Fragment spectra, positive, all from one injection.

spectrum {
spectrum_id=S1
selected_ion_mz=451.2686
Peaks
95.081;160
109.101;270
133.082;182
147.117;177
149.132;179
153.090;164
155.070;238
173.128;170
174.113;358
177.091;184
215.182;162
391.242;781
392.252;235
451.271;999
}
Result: By mass alone: 147.117 C11H15+, 109.101 C8H13+. RT = 593 s

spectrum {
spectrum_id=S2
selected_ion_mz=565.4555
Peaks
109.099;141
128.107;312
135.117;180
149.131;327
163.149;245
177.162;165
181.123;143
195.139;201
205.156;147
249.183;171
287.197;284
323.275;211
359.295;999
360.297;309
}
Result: By mass alone: 163.149 C12H19+, 135.117 C10H15+. RT = 601 s

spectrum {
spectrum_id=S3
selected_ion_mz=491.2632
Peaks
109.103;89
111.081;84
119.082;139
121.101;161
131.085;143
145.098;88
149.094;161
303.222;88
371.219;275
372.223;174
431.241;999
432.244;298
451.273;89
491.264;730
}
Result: Tentative composition C25H40NaO8+. Estimated probability 0.80. RT = 604 s.
Assigned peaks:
491.264 precursor
431.241 C23H36NaO6+
371.219 C21H32NaO4+
149.094 C8H14NaO+
131.085 C10H11+
121.101 C9H13+
111.081 C7H11O+

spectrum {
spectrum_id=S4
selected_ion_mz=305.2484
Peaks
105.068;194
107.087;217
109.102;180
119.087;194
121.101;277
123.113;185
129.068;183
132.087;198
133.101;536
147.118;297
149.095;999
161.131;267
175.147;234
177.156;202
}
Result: Ion formula C20H33O2+; adduct and structure open. Some main peaks are unassigned, so the spectrum may be mixed. RT = 609 s

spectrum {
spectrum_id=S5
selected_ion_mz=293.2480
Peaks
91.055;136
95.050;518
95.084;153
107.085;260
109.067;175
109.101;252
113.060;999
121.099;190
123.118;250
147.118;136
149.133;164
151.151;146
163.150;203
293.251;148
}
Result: Tentative composition C19H33O2+. Estimated probability 0.80. RT = 610 s.
Assigned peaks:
293.251 precursor
149.133 C11H17+
113.060 C6H9O2+
109.101 C8H13+
107.085 C8H11+
95.084 C7H11+
95.050 C6H7O+
91.055 C7H7+

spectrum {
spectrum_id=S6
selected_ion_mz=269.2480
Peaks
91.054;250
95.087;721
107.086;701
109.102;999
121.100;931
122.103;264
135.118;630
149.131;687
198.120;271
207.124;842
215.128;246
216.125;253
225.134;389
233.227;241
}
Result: Ion formula C17H33O2+; adduct and structure open. Some main peaks are unassigned, so the spectrum may be mixed. RT = 612 s

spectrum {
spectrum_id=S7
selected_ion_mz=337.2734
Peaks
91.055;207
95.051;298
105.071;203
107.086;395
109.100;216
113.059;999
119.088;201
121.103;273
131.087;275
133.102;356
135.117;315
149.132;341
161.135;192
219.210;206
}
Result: Tentative composition C21H37O3+. Estimated probability 0.84. RT = 628 s.
Assigned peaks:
219.210 C16H27+
149.132 C11H17+
135.117 C10H15+
133.102 C10H13+
131.087 C10H11+
113.059 C6H9O2+
109.100 C8H13+
107.086 C8H11+
91.055 C7H7+
Structure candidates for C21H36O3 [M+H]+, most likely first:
Pregnanetriol, CC(O)C1(O)CCC2C3CCC4CC(O)CCC4(C)C3CCC21C, p=0.26
not listed, p=0.74

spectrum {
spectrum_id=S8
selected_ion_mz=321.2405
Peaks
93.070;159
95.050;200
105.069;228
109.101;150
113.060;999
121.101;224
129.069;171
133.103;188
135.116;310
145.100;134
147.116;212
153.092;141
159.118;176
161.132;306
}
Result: Tentative composition C20H33O3+. Estimated probability 0.80. RT = 631 s.
Assigned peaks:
161.132 C12H17+
159.118 C12H15+
153.092 C9H13O2+
147.116 C11H15+
145.100 C11H13+
135.116 C10H15+
129.069 C10H9+
121.101 C9H13+
113.060 C6H9O2+
109.101 C8H13+
95.050 C6H7O+
93.070 C7H9+

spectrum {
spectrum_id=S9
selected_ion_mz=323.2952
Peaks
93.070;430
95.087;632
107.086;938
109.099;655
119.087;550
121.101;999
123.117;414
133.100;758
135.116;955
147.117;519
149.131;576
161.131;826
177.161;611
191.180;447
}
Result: Ion formula C21H39O2+; adduct and structure open. RT = 634 s

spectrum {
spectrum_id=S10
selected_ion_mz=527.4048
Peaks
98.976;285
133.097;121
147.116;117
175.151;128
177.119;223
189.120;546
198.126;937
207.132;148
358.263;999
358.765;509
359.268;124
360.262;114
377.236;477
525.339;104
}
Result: By mass alone: 133.097 C5H13N2O2+. RT = 653 s

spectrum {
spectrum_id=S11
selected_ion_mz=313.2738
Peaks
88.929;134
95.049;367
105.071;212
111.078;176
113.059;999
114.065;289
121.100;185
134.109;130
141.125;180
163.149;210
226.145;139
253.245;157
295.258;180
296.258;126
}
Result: Tentative composition C19H37O3+. Some main peaks are unassigned, so the spectrum may be mixed. RT = 656 s

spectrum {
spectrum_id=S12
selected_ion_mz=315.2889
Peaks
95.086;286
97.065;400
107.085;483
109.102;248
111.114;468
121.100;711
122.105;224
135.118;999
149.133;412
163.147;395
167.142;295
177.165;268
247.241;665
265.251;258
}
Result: C19H39O3+; most likely C19H38O3 as [M+H]+. No structure assigned. RT = 720 s

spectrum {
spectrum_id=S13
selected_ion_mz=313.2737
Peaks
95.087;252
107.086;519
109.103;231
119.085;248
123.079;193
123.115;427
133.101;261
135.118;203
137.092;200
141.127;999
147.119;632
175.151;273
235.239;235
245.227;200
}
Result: Ion formula C19H37O3+; adduct and structure open. This scan alone may not settle the call. Some main peaks are unassigned, so the spectrum may be mixed. RT = 736 s

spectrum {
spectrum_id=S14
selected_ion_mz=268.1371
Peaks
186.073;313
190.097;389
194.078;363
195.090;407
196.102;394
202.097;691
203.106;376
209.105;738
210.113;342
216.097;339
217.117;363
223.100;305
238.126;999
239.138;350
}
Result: Mass differences fit CH2O to 238.126. RT = 741 s

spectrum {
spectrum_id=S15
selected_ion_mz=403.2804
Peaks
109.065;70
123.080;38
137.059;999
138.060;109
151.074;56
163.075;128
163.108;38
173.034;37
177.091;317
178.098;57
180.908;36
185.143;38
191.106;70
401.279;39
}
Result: Candidate ion formulas, none certain: C20H39N2O6+ (62% of fragment height). RT = 741 s

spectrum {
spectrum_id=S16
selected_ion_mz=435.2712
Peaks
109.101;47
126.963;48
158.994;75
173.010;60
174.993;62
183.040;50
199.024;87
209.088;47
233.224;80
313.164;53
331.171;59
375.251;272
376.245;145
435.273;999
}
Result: Tentative composition C23H40NaO6+. This scan alone may not settle the call. RT = 745 s

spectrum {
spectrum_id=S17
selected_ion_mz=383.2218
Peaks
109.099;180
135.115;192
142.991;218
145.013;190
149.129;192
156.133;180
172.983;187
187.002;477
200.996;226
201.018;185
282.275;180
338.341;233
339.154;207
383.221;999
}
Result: Tentative composition C22H32NaO4+. Some main peaks are unassigned, so the spectrum may be mixed. RT = 760 s

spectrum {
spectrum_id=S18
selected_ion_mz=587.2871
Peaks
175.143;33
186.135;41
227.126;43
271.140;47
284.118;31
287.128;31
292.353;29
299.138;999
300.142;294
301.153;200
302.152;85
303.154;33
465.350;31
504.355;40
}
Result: Tentative composition C33H39N4O6+. Likely class: Tetrapyrroles and derivatives. Estimated probability 0.55. RT = 789 s.
Assigned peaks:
299.138 C17H19N2O3+
271.140 C11H19N4O4+
Structure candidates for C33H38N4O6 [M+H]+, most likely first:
CC=C1C(=Cc2[nH]c(C=c3[nH]c(=CC4=NC(=O)C(CC)=C4C)c(C)c3CCC(=O)O)c(CCC(=O)O)c2C)N=C(O)C1C, p=0.14
C=Cc1c(CC2=NC(=O)C(CCC(=O)O)=C2C)[nH]c(Cc2[nH]c(CC3=NC(=O)C(CCC(=O)O)=C3C)c(C)c2CC)c1C, p=0.05
not listed, p=0.81

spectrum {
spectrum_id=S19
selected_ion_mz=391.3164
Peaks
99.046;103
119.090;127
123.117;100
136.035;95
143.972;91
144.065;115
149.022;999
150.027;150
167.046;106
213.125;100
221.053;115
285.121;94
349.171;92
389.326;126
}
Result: By mass alone: 144.065 C6H10NO3+, 123.117 C9H15+. RT = 804 s

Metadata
Species: Homo sapiens
MS platform: maXis
Study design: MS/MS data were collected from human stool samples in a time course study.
Material: stool
Method: maXis instrument, MS/MS
Data set: Human Stool Study from Human Stool
Tags: Human, Time Course, Stool
